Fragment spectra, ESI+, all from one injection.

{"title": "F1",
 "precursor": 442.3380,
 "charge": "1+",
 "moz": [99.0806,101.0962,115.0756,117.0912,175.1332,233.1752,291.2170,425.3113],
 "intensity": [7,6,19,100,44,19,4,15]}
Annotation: [M+NH4]+ of C21H44O8; best candidate, uncertain: PPG (7), CC(O)COC(C)COC(C)COC(C)COC(C)COC(C)COC(C)CO. RT = 7.2 min.
Peaks:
- 99.0806 C6H11O+
- 101.0962 C6H13O+
- 115.0756 C6H11O2+
- 117.0912 C6H13O2+
- 175.1332 C9H19O3+
- 233.1752 C12H25O4+
- 425.3113 C21H45O8+
Ranked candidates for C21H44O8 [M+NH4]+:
- PPG (7), CC(O)COC(C)COC(C)COC(C)COC(C)COC(C)COC(C)CO (67%)
- CC(O)COCC(C)OCC(C)OCC(C)OCC(C)OCC(C)OCC(C)O (4%)
- not listed (29%)

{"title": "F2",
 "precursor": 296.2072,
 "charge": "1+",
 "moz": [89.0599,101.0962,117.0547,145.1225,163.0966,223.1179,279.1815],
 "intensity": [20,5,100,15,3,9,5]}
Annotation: [M+NH4]+ of C13H26O6; best candidate, uncertain: methyl 2-[2-[2-(2-butoxyethoxy)ethoxy]ethoxy]acetate, CCCCOCCOCCOCCOCC(=O)OC. RT = 7.1 min.
Peaks:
- 89.0599 C4H9O2+
- 101.0962 C6H13O+
- 117.0547 C5H9O3+
- 145.1225 C8H17O2+
- 223.1179 C9H19O6+
- 279.1815 C13H27O6+
Ranked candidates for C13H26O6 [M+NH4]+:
- methyl 2-[2-[2-(2-butoxyethoxy)ethoxy]ethoxy]acetate, CCCCOCCOCCOCCOCC(=O)OC (66%)
- not listed (34%)

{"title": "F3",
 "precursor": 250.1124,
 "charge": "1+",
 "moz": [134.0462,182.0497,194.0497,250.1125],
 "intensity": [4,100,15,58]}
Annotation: [M+H]+ of C11H15N5S; best candidate, uncertain: N-(3-methylbut-2-enyl)-2-methylsulfanyl-7H-purin-6-amine, CSc1nc(NCC=C(C)C)c2[nH]cnc2n1. RT = 7.2 min.
Peaks:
- 134.0462 C5H4N5+
- 182.0497 C6H8N5S+
- 194.0497 C7H8N5S+
- 250.1125 C11H16N5S+ precursor
Ranked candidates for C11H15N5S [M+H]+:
- N-(3-methylbut-2-enyl)-2-methylsulfanyl-7H-purin-6-amine, CSc1nc(NCC=C(C)C)c2[nH]cnc2n1 (61%)
- not listed (39%)

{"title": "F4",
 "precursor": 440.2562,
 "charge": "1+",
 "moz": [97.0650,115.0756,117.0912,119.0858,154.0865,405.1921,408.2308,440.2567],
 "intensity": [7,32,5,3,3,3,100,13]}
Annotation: Losses from the precursor: CH4O to 408.2308. Formula candidates: C23H39NO5P+ (90% of fragment height). Top candidate: [M+H]+ of C23H38NO5P. Assuming C23H39NO5P+: assigned ions: 408.2308 C22H35NO4P+, 117.0912 C6H13O2+, 115.0756 C6H11O2+, 97.0650 C6H9O+. RT = 7.3 min

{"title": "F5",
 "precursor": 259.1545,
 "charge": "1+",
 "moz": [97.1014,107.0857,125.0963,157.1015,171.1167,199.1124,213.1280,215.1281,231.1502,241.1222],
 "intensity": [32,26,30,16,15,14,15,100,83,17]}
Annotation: Losses from the precursor: C6H10O5 to 97.1014. By mass alone: 125.0963 C8H13O+, 107.0857 C8H11+, 97.1014 C7H13+. RT = 7.4 min

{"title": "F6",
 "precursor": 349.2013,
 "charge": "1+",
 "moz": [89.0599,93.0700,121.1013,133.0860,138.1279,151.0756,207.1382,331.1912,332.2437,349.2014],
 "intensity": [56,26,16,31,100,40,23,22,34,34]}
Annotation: C20H29O5+; most likely C20H28O5 as [M+H]+. No structure assigned. RT = 7.3 min.
Peaks:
- 93.0700 C7H9+
- 121.1013 C9H13+
- 151.0756 C9H11O2+
- 207.1382 C13H19O2+
- 331.1912 C20H27O4+
- 349.2014 C20H29O5+ precursor

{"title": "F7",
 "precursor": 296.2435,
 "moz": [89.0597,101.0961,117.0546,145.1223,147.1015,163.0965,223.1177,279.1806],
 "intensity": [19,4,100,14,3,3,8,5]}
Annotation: C14H34NO5+; most likely C14H30O5 as [M+NH4]+. No structure assigned. RT = 7.1 min.
Peaks:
- 89.0597 C4H9O2+
- 101.0961 C6H13O+
- 117.0546 C5H9O3+
- 145.1223 C8H17O2+

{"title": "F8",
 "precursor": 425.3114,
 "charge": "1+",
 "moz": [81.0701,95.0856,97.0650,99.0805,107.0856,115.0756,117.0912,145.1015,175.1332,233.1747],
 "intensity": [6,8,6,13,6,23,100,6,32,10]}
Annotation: [M+H]+ of C21H44O8; probably PPG (7), CC(O)COC(C)COC(C)COC(C)COC(C)COC(C)COC(C)CO or a near isomer. RT = 7.2 min.
Peaks:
- 81.0701 C6H9+
- 95.0856 C7H11+
- 97.0650 C6H9O+
- 99.0805 C6H11O+
- 107.0856 C8H11+
- 115.0756 C6H11O2+
- 117.0912 C6H13O2+
- 145.1015 C11H13+
- 175.1332 C9H19O3+
- 233.1747 C12H25O4+
Ranked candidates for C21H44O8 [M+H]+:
- PPG (7), CC(O)COC(C)COC(C)COC(C)COC(C)COC(C)COC(C)CO (30%)
- CC(O)COCC(C)OCC(C)OCC(C)OCC(C)OCC(C)OCC(C)O (5%)
- OCCCOCCCOCCCOCCCOCCCOCCCOCCCO (4%)
- not listed (61%)

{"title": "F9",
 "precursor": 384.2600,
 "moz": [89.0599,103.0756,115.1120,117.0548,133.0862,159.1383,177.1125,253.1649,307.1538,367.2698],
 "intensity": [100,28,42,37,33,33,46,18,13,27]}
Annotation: C17H38NO8+; most likely C17H34O8 as [M+NH4]+. No structure assigned. This scan alone may not settle the call. RT = 7.4 min.
Peaks:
- 89.0599 C4H9O2+
- 103.0756 C5H11O2+
- 115.1120 C7H15O+
- 117.0548 C5H9O3+
- 133.0862 C6H13O3+
- 159.1383 C9H19O2+
- 177.1125 C8H17O4+
- 253.1649 C11H25O6+
Ranked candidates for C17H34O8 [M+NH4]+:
- CCCCOCCOCCOCCOCCOCCOCC(=O)OC (47%)
- not listed (53%)

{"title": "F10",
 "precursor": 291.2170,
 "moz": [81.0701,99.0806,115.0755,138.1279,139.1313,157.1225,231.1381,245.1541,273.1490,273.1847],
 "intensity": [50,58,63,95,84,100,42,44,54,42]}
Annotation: C15H31O5+; most likely C15H30O5 as [M+H]+. No structure assigned. This scan alone may not settle the call. RT = 7.3 min.
Peaks:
- 81.0701 C6H9+
- 99.0806 C6H11O+
- 115.0755 C6H11O2+
- 157.1225 C9H17O2+

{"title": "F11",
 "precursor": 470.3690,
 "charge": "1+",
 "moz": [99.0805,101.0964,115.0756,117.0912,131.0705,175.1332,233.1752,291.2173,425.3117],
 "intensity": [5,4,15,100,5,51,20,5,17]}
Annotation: C23H52NO8+; most likely C23H48O8 as [M+NH4]+. No structure assigned. This scan alone may not settle the call. RT = 7.0 min.
Peaks:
- 99.0805 C6H11O+
- 101.0964 C6H13O+
- 115.0756 C6H11O2+
- 117.0912 C6H13O2+
- 131.0705 C6H11O3+
- 175.1332 C9H19O3+
- 233.1752 C12H25O4+
- 425.3117 C21H45O8+
Ranked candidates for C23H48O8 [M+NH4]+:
- CCOC(C)COC(C)COC(C)COC(C)COC(C)COC(C)COC(C)CO (17%)
- CCOCC(C)OCC(C)OCC(C)OCC(C)OCC(C)OCC(C)OCC(C)O (16%)
- not listed (67%)

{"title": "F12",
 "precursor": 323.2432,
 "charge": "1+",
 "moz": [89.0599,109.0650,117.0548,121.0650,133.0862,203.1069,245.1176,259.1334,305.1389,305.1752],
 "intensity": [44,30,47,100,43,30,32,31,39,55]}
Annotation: Best ion formula, uncertain: C16H35O6+. RT = 7.3 min.
Peaks:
- 89.0599 C4H9O2+
- 109.0650 C7H9O+
- 117.0548 C5H9O3+
- 121.0650 C8H9O+
- 133.0862 C6H13O3+

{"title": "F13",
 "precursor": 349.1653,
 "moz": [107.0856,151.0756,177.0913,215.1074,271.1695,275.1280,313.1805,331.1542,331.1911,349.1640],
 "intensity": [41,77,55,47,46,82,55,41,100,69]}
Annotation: C19H25O6+; most likely C19H24O6 as [M+H]+. No structure assigned. This scan alone may not settle the call. RT = 7.5 min.
Peaks:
- 107.0856 C8H11+
- 151.0756 C9H11O2+
- 177.0913 C11H13O2+
- 215.1074 C14H15O2+
- 271.1695 C18H23O2+
- 275.1280 C16H19O4+
- 331.1542 C19H23O5+
- 349.1640 C19H25O6+ precursor

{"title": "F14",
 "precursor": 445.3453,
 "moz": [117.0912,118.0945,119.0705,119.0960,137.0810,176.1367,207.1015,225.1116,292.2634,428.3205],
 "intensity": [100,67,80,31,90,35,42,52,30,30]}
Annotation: By mass alone: 137.0810 C5H13O4+, 119.0705 C5H11O3+, 117.0912 C6H13O2+. RT = 7.0 min

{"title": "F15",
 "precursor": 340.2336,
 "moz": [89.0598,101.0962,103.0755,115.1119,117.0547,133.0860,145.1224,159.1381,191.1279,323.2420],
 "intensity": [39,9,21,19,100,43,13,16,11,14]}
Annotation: Likely CCCCOCCOCCOCCOCCOCC(=O)OC (C15H30O7, [M+NH4]+). RT = 7.2 min.
Peaks:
- 89.0598 C4H9O2+
- 101.0962 C6H13O+
- 103.0755 C5H11O2+
- 115.1119 C7H15O+
- 117.0547 C5H9O3+
- 133.0860 C6H13O3+
- 145.1224 C8H17O2+
- 159.1381 C9H19O2+
- 191.1279 C9H19O4+
Ranked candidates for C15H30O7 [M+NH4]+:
- CCCCOCCOCCOCCOCCOCC(=O)OC (71%)
- not listed (29%)

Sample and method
Source given for the study: environmental samples
Mass spectrometer: Q Exactive
Sample: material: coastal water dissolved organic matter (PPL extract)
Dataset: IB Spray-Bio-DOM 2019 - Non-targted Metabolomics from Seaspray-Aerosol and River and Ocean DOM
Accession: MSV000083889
